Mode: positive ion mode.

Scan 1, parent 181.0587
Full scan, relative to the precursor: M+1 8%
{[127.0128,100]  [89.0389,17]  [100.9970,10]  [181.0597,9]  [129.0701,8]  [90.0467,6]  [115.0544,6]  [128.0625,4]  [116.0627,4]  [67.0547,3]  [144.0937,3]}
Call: The ion is C11H12Cl+. What was isolated is the M+2 isotope of that ion. RT = 1.7 min CE 53.

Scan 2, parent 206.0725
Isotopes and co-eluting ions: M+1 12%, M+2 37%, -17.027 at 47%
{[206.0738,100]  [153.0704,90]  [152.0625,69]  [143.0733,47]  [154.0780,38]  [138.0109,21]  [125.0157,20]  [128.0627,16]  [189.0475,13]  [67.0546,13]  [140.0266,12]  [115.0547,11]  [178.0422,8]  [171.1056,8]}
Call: The ion is C12H13ClN+. This ion alone may not settle the call. RT = 1.7 min CE 53.
Fragment ions: 67.0546 C5H7+; 115.0547 C9H7+ (loss of C3H6ClN); 125.0157 C7H6Cl+ (loss of C5H7N); 128.0627 C10H8+•; 138.0109 C7H5ClN+ (loss of C5H8); 140.0266 C7H7ClN+ (loss of C5H6); 143.0733 C10H9N+•; 154.0780 C12H10+•; 178.0422 C10H9ClN+ (loss of C2H4); 189.0475 C12H10Cl+ (loss of NH3); 206.0738 C12H13ClN+ precursor

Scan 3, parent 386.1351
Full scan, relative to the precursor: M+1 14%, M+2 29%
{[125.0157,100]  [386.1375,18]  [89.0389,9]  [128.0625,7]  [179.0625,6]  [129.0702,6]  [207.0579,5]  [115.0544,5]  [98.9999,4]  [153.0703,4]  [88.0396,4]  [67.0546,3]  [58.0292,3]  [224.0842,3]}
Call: Formula candidates: C17H25NO7P+, score 0.49. RT = 1.7 min CE 53.

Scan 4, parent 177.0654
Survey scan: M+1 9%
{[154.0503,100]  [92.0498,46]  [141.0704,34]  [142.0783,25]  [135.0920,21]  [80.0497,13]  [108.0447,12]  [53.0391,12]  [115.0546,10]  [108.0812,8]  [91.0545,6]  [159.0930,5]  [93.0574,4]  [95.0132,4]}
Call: Best ion formula, uncertain: C9H9N2O2+. Some main peaks are unassigned, so the spectrum may be mixed. RT = 1.7 min CE 53.

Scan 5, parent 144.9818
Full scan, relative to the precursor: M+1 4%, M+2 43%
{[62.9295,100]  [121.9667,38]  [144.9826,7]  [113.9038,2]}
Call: Likely inorganic or metal-containing ion. A better scan would help confirm this. RT = 1.7 min CE 53.

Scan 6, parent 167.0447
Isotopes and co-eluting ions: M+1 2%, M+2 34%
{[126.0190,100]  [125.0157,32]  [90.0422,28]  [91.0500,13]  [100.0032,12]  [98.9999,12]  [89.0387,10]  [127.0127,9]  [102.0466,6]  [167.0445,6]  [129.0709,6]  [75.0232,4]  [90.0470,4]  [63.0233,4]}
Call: The ion is C9H9ClN+. What was isolated is the M+1 isotope of that ion. RT = 1.8 min CE 53.

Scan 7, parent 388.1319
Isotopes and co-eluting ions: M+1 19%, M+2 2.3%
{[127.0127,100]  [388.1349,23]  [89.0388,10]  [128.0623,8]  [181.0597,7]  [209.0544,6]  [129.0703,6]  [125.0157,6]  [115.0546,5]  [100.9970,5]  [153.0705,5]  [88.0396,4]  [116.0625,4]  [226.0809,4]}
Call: Unassigned. RT = 1.8 min CE 53.

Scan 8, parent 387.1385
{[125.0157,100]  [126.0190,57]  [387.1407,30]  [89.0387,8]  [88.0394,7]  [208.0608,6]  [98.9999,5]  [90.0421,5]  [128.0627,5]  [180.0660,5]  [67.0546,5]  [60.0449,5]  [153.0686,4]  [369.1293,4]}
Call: Not annotated. RT = 1.8 min CE 53.

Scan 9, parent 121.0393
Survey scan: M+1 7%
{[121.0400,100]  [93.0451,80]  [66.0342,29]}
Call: The ion is C6H5N2O+. RT = 1.8 min CE 53.
Possible structures for C6H6N2O2 [M+H-H2O]+ (probability): 0.30 Urocanic acid, O=C(O)C=Cc1cnc[nH]1; 0.70 none of these
Fragment ions: 66.0342 C4H4N+ (loss of C2HNO); 93.0451 C5H5N2+ (loss of CO); 121.0400 C6H5N2O+ precursor

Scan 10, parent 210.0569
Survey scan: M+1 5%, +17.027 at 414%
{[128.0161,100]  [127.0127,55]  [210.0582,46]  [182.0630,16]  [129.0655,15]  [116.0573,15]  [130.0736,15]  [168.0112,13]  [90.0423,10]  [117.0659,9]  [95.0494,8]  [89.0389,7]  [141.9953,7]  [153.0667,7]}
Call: Reads as iron adduct ion (FeC9H16NO+). RT = 1.8 min CE 53.

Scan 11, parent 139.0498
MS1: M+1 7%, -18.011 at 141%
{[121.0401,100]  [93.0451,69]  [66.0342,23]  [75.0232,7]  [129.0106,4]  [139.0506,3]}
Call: [M+H]+ of C6H6N2O2; probably Urocanic acid, O=C(O)C=Cc1cnc[nH]1 or a near isomer. Class: Azoles. RT = 1.8 min CE 53.
Possible structures for C6H6N2O2 [M+H]+ (probability): 0.39 Urocanic acid, O=C(O)C=Cc1cnc[nH]1; 0.61 none of these
Fragment ions: 66.0342 C4H4N+ (loss of C2H3NO2); 93.0451 C5H5N2+ (loss of CH2O2); 121.0401 C6H5N2O+ (loss of H2O); 139.0506 C6H7N2O2+ precursor

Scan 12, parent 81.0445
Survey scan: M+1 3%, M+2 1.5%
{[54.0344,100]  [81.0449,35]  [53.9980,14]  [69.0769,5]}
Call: Ion C4H5N2+, likely [M+H]+ of C4H4N2; structure open. RT = 1.8 min CE 53.
Possible structures for C4H4N2 [M+H]+ (probability): 0.30 Pyrimidine, c1cncnc1; 0.27 Pyrazine, c1cnccn1; 0.08 Pyridazine, c1ccnnc1; 0.35 none of these
Fragment ions: 54.0344 C3H4N+ (loss of HCN); 81.0449 C4H5N2+ precursor

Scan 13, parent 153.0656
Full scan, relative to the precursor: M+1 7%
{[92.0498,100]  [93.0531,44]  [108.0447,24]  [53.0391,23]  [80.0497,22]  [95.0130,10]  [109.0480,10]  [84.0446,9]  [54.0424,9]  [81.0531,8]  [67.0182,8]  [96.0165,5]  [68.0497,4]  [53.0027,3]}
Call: Likely N1-Methyl-4-pyridone-3-carboxamide, Cn1ccc(=O)c(C(N)=O)c1 (C7H8N2O2, [M+H]+). RT = 1.8 min CE 53.
Possible structures for C7H8N2O2 [M+H]+ (probability): 0.89 N1-Methyl-4-pyridone-3-carboxamide, Cn1ccc(=O)c(C(N)=O)c1; 0.03 N1-Methyl-2-pyridone-5-carboxamide, Cn1cc(C(N)=O)ccc1=O; 0.08 none of these
Fragment ions: 53.0391 C4H5+; 67.0182 C4H3O+ (loss of C3H6N2O); 80.0497 C5H6N+ (loss of C2H3NO2); 84.0446 C4H6NO+ (loss of C3H3NO); 92.0498 C6H6N+ (loss of CH3NO2); 95.0130 C5H3O2+ (loss of C2H6N2); 108.0447 C6H6NO+ (loss of CH3NO)

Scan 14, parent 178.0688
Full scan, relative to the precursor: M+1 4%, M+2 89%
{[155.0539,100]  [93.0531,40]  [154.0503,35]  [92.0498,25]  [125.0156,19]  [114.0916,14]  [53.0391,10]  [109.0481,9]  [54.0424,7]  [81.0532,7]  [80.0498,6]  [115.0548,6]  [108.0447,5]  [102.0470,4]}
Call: Best ion formula, uncertain: C9H9N2O2+. What was isolated is the M+1 isotope of that ion. RT = 1.8 min CE 53.

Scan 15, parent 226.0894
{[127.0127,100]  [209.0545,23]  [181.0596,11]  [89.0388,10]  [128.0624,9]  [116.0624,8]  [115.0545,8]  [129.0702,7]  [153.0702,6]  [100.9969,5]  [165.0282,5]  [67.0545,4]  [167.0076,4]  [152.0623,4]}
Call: No annotation. The spectrum may be mixed. RT = 1.8 min CE 53.

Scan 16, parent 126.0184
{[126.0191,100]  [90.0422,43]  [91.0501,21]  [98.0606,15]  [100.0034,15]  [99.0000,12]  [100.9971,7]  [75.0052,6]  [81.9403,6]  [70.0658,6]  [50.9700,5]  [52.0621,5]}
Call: Losses from the precursor: HCl to 90.0422. RT = 1.8 min CE 53.

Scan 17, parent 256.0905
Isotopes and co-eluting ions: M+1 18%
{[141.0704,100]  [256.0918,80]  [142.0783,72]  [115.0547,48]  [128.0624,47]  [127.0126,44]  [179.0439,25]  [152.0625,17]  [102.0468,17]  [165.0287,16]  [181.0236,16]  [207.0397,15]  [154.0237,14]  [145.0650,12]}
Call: Best ion formula, uncertain: C13H17ClNO2+. What was isolated is the M+2 isotope of that ion. RT = 1.8 min CE 53.

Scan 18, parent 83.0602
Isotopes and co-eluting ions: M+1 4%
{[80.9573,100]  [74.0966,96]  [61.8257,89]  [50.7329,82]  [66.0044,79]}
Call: Best ion formula, uncertain: C4H7N2+. Some main peaks are unassigned, so the spectrum may be mixed. RT = 1.9 min CE 53.

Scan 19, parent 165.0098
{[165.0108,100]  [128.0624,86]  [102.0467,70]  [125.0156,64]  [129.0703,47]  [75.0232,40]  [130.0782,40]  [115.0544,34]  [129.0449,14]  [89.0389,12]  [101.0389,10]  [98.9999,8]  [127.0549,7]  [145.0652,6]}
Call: Unassigned. The spectrum may be mixed. RT = 1.9 min CE 53.

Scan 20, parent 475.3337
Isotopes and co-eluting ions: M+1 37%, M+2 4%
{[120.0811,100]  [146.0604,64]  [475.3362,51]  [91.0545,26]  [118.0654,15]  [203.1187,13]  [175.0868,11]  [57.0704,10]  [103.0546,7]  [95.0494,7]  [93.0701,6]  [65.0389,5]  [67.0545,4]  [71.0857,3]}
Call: Formula candidates: C28H47N2O2S+, score 0.11. RT = 1.9 min CE 53.

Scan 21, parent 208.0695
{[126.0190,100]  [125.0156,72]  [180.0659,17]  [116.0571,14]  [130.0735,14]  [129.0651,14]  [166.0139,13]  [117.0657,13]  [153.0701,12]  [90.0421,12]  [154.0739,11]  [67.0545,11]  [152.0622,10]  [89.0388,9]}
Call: Unassigned. The spectrum may be mixed. RT = 1.9 min CE 53.

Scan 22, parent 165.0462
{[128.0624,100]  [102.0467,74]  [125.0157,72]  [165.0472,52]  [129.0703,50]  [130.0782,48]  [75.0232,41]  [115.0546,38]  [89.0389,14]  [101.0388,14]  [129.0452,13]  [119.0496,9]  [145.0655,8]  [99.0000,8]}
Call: The ion is C10H10Cl+. The spectrum may be mixed. RT = 1.9 min CE 53.
Possible structures for C10H11ClO [M+H-H2O]+ (probability): 0.15 1-(4-chlorophenyl)cyclobutan-1-ol, OC1(c2ccc(Cl)cc2)CCC1; 0.05 1-(2-chlorophenyl)cyclobutan-1-ol, OC1(c2ccccc2Cl)CCC1; 0.80 none of these
Fragment ions: 89.0389 C7H5+ (loss of C3H5Cl); 99.0000 C5H4Cl+ (loss of C5H6); 101.0388 C8H5+ (loss of C2H5Cl); 102.0467 C8H6+•; 115.0546 C9H7+ (loss of CH3Cl); 125.0157 C7H6Cl+ (loss of C3H4); 129.0703 C10H9+ (loss of HCl); 130.0782 C10H10+•; 165.0472 C10H10Cl+ precursor

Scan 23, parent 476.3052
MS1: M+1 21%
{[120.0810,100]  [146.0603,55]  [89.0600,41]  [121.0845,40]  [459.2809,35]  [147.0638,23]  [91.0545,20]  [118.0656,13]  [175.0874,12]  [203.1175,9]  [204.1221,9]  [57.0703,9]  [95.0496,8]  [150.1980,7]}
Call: Best ion formula, uncertain: C20H46NO11+. A better scan would help confirm this. RT = 1.9 min CE 53.
Fragment ions: 57.0703 C4H9+; 89.0600 C4H9O2+; 91.0545 C7H7+; 95.0496 C6H7O+; 459.2809 C20H43O11+ (loss of NH3)

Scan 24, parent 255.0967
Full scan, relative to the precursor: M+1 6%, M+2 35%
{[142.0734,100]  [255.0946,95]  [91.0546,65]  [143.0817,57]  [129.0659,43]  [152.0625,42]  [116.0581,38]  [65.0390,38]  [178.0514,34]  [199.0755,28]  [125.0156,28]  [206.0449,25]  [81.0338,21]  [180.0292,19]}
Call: Best ion formula, uncertain: C13H17ClNO2+. What was isolated is the M+1 isotope of that ion. RT = 1.9 min CE 53.

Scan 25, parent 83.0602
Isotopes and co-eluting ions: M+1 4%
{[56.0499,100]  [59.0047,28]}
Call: Ion C4H7N2+, likely [M+H]+ of C4H6N2; structure open. A better scan would help confirm this. RT = 1.9 min CE 53.
Possible structures for C4H6N2 [M+H]+ (probability): 0.34 Fomepizole, Cc1cn[nH]c1; 0.06 4-methylimidazole, Cc1cnc[nH]1; 0.60 none of these
Fragment ions: 56.0499 C3H6N+ (loss of HCN)

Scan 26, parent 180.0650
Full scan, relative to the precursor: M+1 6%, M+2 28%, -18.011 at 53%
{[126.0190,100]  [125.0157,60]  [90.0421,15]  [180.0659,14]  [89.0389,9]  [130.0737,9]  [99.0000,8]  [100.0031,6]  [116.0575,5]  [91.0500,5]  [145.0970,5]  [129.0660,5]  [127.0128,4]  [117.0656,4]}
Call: The ion is C11H12Cl+. What was isolated is the M+1 isotope of that ion. RT = 1.9 min CE 53.

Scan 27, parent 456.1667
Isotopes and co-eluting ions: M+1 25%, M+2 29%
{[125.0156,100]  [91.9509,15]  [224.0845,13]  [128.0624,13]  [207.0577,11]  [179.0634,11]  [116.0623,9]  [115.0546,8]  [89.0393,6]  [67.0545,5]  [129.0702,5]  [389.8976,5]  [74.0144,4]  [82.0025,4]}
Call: Formula candidates: C22H26ClF3N3O2+, score 0.62. If right, neutral C22H25ClF3N3O2, [M+H]+. Under C22H26ClF3N3O2+: main product ions: 129.0702 C10H9+, 128.0624 C5H7FN3+, 116.0623 C4H7FN3+, 115.0546 C9H7+, 67.0545 C5H7+. RT = 1.9 min CE 53.

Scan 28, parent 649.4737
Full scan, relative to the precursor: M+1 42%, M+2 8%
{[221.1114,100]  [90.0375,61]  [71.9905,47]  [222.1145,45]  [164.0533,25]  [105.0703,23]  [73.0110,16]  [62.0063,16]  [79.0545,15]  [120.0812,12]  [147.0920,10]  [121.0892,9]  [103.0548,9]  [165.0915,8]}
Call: No confident match or formula. RT = 1.9 min CE 53.

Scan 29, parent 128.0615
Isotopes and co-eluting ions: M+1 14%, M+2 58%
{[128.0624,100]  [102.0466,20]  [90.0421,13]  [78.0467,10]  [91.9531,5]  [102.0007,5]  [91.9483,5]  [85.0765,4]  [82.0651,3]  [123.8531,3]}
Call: No confident match or formula. RT = 1.9 min CE 53.

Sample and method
Sample origin: Rattus norvegicus
Instrument: Thermo Q Exactive Orbitrap
Study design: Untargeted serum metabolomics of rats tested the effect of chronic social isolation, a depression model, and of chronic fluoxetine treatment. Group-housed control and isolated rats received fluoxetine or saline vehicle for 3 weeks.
Treatment: vehicle (saline)
Time: 3 weeks treatment
Health: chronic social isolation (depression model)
Material: serum
This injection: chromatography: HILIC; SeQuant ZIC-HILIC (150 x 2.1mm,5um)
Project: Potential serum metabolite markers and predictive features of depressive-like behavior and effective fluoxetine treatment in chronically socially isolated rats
